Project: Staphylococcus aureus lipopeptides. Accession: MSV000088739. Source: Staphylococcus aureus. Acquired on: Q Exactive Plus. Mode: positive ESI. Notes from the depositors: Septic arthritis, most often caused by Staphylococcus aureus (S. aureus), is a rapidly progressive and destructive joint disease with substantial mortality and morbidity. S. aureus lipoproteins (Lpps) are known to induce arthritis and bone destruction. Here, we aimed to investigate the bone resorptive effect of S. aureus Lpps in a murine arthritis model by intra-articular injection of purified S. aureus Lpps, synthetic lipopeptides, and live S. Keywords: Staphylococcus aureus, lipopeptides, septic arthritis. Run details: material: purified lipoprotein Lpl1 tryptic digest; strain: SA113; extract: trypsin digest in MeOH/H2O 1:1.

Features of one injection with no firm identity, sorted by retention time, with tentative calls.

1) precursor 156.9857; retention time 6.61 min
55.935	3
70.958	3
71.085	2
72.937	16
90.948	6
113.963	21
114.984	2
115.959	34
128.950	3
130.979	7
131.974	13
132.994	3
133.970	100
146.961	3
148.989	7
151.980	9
Likely inorganic or metal-containing ion.

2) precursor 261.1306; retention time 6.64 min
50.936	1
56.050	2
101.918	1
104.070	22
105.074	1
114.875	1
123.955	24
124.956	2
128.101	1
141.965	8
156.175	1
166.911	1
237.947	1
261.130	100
By mass alone: 104.070 C4H10NO2+, 56.050 C3H6N+.

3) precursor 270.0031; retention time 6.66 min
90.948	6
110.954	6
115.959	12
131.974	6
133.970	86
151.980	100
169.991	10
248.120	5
Likely inorganic or metal-containing ion.

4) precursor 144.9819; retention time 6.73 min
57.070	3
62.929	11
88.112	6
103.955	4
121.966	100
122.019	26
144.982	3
Likely inorganic or metal-containing ion.

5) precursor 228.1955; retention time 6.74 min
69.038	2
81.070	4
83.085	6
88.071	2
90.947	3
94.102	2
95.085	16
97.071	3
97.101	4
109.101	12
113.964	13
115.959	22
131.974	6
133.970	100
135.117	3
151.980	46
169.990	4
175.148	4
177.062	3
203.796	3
Best ion formula, uncertain: C13H26NO2+. This spectrum alone may not be enough to confirm it. Some main peaks are unassigned, so the spectrum may be mixed.

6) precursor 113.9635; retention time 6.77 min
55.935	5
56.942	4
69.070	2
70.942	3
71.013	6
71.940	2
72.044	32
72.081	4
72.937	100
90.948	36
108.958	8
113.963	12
Likely inorganic or metal-containing ion.

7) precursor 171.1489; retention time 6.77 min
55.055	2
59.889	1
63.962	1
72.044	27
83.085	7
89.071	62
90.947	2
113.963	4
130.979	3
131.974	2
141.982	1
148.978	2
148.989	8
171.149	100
C9H19N2O+; most likely C9H18N2O as [M+H]+. No structure assigned.
Structure candidates for C9H18N2O [M+H]+, most likely first: 3-Cyclohexyl-1,1-dimethylurea, CN(C)C(=O)NC1CCCCC1: 0.16; something else: 0.84

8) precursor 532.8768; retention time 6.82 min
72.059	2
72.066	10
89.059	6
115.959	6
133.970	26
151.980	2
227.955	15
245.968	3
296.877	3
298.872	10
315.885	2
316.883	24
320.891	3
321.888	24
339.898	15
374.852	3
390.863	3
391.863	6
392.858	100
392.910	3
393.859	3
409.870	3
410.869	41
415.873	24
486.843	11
Likely inorganic or metal-containing ion.

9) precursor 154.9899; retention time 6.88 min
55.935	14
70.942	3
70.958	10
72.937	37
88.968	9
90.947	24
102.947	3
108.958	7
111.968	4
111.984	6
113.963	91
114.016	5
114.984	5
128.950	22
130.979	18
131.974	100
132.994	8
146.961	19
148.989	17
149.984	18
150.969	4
Likely inorganic or metal-containing ion.

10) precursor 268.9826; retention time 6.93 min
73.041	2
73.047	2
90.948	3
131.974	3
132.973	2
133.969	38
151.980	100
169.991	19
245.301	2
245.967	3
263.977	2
Likely inorganic or metal-containing ion.

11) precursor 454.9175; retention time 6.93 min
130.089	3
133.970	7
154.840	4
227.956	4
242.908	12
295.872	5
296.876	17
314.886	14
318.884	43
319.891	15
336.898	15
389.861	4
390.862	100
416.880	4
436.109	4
Likely inorganic or metal-containing ion.

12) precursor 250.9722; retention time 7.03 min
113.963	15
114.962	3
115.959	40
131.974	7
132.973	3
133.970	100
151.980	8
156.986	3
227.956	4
Likely inorganic or metal-containing ion.

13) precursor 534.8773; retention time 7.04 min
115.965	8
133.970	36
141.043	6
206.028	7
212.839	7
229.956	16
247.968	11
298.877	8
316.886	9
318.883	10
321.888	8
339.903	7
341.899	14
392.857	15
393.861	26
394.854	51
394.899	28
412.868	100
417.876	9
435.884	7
Likely inorganic or metal-containing ion.

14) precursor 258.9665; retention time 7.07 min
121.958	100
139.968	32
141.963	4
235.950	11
Likely inorganic or metal-containing ion.

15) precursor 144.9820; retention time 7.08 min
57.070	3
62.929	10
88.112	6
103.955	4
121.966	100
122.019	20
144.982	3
Likely inorganic or metal-containing ion.

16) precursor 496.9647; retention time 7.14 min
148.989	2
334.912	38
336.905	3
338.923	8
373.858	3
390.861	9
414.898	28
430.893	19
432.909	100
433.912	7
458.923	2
Likely inorganic or metal-containing ion.

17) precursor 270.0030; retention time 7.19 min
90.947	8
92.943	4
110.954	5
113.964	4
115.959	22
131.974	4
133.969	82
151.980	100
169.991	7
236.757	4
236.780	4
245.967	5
Likely inorganic or metal-containing ion.

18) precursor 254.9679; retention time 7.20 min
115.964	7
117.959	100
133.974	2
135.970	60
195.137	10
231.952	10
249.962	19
Likely inorganic or metal-containing ion.

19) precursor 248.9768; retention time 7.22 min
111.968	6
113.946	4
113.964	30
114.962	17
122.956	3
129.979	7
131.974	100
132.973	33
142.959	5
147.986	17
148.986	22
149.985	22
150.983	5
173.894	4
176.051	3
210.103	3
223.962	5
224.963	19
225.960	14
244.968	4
Likely inorganic or metal-containing ion.
